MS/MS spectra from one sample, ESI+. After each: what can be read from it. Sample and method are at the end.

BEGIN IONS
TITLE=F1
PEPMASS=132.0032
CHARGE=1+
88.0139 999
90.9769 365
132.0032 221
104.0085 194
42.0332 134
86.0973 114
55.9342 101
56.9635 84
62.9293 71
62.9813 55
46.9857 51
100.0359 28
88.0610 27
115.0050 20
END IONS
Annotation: Reads as inorganic or metal-containing ion. A better scan would help confirm this. Retention 379 s.

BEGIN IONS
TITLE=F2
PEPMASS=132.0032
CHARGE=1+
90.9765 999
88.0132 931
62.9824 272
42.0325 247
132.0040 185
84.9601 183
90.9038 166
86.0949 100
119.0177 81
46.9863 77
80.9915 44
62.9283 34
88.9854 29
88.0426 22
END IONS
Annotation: Reads as inorganic or metal-containing ion. A better scan would help confirm this. Retention 370 s.

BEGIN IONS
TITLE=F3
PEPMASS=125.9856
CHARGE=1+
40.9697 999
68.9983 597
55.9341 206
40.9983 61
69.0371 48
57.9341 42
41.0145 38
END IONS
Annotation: Reads as inorganic or metal-containing ion. A better scan would help confirm this. Retention 376 s.

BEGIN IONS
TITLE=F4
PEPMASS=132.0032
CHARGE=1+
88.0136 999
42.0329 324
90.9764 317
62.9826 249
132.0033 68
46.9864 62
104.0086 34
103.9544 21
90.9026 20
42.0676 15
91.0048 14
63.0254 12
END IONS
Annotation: Reads as inorganic or metal-containing ion. A better scan would help confirm this. Retention 372 s.

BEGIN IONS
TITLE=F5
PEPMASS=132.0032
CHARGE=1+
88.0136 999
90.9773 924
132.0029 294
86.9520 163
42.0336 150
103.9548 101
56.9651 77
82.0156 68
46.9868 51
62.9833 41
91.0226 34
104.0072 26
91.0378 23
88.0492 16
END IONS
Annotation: Reads as inorganic or metal-containing ion. A better scan would help confirm this. Retention 377 s.

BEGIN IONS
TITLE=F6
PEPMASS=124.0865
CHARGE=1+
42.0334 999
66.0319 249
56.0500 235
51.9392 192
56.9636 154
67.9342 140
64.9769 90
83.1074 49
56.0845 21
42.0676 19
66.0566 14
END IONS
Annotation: C6H10N3+; most likely C6H9N3 as [M+H]+. No structure assigned. A better scan would help confirm this. Retention 377 s.
Possible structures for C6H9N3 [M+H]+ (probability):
  2-amino-4,6-dimethylpyrimidine, Cc1cc(C)nc(N)n1: 0.31
  2,5-dimethylpyrimidin-4-amine, Cc1ncc(C)c(N)n1: 0.08
  other: 0.61

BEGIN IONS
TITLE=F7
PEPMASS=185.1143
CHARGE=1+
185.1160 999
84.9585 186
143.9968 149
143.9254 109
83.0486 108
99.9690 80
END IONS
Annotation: Reads as inorganic or metal-containing ion. A better scan would help confirm this. Retention 372 s.

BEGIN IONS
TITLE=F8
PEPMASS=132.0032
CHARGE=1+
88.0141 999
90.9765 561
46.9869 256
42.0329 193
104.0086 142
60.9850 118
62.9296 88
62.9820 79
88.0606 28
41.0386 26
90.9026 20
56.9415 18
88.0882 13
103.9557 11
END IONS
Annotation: Reads as inorganic or metal-containing ion. A better scan would help confirm this. Retention 375 s.

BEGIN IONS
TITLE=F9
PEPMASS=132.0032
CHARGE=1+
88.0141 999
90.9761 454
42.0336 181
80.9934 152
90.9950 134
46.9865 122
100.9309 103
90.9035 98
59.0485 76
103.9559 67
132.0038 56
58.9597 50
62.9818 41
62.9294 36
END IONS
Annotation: Reads as inorganic or metal-containing ion. A better scan would help confirm this. Retention 369 s.

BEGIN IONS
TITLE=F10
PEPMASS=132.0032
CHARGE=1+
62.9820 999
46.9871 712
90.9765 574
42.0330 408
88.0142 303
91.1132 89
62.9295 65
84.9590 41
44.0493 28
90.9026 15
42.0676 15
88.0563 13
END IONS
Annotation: Reads as inorganic or metal-containing ion. Retention 369 s.

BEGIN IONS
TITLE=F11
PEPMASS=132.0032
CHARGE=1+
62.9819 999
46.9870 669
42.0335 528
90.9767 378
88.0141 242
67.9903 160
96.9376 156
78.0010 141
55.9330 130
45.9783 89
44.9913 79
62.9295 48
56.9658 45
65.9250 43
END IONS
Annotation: Reads as inorganic or metal-containing ion. Retention 375 s.

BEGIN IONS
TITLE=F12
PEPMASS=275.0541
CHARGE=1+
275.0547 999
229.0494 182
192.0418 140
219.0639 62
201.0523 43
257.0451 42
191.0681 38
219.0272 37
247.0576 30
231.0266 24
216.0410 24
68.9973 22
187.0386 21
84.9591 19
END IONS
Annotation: C14H11O6+; most likely C14H10O6 as [M+H]+. No structure assigned. Retention 373 s.

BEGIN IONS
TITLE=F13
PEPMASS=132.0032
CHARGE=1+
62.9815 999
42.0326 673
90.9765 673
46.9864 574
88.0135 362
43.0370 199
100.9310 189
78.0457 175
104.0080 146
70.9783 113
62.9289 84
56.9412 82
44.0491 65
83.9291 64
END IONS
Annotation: Reads as inorganic or metal-containing ion. Retention 373 s.

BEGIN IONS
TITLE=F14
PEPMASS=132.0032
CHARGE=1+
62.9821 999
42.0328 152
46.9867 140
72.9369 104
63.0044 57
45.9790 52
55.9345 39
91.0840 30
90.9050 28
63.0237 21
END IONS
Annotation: Reads as inorganic or metal-containing ion. Retention 369 s.

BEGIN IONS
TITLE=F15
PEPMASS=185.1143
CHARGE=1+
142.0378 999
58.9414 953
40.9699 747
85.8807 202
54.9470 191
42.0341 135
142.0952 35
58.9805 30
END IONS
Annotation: Reads as inorganic or metal-containing ion. A better scan would help confirm this. Retention 374 s.

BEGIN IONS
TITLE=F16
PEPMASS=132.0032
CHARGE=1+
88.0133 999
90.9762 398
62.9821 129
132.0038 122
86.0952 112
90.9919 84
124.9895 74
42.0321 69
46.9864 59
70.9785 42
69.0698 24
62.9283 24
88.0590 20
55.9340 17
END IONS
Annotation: Reads as inorganic or metal-containing ion. A better scan would help confirm this. Retention 373 s.

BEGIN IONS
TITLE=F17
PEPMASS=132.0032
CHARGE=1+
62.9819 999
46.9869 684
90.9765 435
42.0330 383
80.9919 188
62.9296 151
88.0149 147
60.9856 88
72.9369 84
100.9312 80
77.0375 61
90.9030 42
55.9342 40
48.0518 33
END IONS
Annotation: Reads as inorganic or metal-containing ion. Retention 379 s.

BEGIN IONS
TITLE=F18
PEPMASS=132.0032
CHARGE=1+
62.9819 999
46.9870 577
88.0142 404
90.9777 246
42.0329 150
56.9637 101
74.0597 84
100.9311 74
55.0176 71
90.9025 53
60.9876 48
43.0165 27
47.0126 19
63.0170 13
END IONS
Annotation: Reads as inorganic or metal-containing ion. Retention 377 s.

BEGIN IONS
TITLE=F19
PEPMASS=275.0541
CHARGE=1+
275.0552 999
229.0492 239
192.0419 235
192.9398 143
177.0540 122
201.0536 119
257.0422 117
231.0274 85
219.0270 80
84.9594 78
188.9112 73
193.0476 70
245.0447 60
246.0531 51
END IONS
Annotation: C14H11O6+; most likely C14H10O6 as [M+H]+. No structure assigned. Retention 378 s.

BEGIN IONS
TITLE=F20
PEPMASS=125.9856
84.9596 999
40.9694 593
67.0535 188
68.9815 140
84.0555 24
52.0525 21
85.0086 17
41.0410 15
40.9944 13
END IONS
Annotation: Reads as inorganic or metal-containing ion. Retention 375 s.

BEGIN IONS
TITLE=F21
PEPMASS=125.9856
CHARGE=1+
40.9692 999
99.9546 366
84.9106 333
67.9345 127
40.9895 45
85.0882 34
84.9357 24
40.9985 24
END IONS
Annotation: Reads as inorganic or metal-containing ion. Retention 373 s.

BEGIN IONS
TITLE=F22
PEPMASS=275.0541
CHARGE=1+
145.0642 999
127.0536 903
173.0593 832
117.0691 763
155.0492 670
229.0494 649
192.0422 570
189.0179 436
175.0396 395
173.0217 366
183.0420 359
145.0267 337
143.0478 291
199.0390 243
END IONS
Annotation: [M+H]+ of C14H10O6; best candidate, uncertain: Parasperone A, O=c1cc(CO)oc2cc3cc(O)cc(O)c3c(O)c12. Retention 374 s.
Possible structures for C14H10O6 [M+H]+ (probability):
  Parasperone A, O=c1cc(CO)oc2cc3cc(O)cc(O)c3c(O)c12: 0.53
  other: 0.47

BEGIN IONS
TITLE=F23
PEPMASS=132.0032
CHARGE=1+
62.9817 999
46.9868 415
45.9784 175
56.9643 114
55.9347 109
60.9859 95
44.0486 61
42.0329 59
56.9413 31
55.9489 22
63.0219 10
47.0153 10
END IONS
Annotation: Reads as inorganic or metal-containing ion. Retention 370 s.

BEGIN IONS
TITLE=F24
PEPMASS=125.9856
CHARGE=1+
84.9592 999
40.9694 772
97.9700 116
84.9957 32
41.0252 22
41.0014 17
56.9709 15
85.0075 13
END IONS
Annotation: Reads as inorganic or metal-containing ion. A better scan would help confirm this. Retention 372 s.

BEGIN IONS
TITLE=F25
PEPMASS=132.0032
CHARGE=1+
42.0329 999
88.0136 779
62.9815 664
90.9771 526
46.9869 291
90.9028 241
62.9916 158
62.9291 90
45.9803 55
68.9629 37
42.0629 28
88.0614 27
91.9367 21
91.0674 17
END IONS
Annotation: Reads as inorganic or metal-containing ion. Retention 370 s.

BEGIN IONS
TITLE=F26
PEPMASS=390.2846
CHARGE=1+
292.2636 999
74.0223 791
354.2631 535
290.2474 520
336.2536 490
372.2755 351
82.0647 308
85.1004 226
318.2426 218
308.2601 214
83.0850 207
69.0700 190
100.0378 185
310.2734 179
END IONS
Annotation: C20H40NO6+; most likely C20H39NO6 as [M+H]+. No structure assigned. Retention 371 s.
Possible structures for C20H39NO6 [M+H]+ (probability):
  sphingofungin B, CCCCCCC(O)CCCCCCC=CC(O)C(O)C(O)C(N)C(=O)O: 0.43
  5-amino-1,2,6,7-tetrahydroxyicosane-3,4-dione, CCCCCCCCCCCCCC(O)C(O)C(N)C(=O)C(=O)C(O)CO: 0.04
  other: 0.53

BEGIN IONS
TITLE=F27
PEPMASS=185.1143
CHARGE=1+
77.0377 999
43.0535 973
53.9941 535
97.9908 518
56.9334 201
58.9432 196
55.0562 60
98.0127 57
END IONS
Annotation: Reads as inorganic or metal-containing ion. A better scan would help confirm this. Retention 378 s.

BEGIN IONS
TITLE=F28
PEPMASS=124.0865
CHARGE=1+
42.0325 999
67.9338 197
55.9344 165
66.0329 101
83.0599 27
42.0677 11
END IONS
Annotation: Composition C6H10N3+; not identified further. A better scan would help confirm this. Retention 375 s.

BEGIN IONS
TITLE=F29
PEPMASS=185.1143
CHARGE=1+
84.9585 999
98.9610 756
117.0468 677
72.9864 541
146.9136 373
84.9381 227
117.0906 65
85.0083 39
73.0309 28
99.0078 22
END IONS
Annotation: Reads as inorganic or metal-containing ion. A better scan would help confirm this. Retention 377 s.

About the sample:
Species: Aspergillus section Flavi
Mass spectrometer: Agilent Quadrupole Time-of-Flight LC/MS
Preparation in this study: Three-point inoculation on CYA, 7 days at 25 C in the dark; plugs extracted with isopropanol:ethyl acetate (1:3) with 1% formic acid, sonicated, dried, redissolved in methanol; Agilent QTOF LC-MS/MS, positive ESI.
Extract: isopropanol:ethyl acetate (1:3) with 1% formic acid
Medium: Czapek yeast agar (CYA)
Time: 7 days
Material: agar culture plugs
Project: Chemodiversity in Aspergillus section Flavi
